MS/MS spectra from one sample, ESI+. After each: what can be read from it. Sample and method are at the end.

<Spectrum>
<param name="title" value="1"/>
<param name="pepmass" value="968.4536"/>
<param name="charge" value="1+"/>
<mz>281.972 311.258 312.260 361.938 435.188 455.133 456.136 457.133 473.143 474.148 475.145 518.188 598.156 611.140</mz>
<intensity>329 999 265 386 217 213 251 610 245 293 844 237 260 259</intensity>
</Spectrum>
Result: No confident match or formula. Observed at 1161 s.

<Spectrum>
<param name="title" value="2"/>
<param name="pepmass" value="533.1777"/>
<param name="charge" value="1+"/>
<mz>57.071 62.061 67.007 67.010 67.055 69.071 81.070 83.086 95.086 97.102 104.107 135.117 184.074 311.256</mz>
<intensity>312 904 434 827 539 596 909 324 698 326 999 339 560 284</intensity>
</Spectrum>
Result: Small ions: 104.107 C5H14NO+, 97.102 C7H13+, 95.086 C7H11+, 83.086 C6H11+, 81.070 C6H9+, 69.071 C5H9+, 62.061 C2H8NO+, 57.071 C4H9+. Observed at 1167 s.

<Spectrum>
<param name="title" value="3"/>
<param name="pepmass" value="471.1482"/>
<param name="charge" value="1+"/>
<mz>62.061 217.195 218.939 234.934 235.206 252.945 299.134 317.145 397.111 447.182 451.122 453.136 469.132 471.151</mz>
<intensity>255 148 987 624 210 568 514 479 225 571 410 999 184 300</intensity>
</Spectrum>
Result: No annotation. Observed at 1174 s.

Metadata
Source: Bathymodiolus puteoserpentis
Acquired on: Q Exactive
Preparation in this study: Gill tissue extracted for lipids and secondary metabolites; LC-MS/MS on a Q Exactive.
Material: gill tissue
Project: Bathymodiolus comp
Tags: metabolomics
Repository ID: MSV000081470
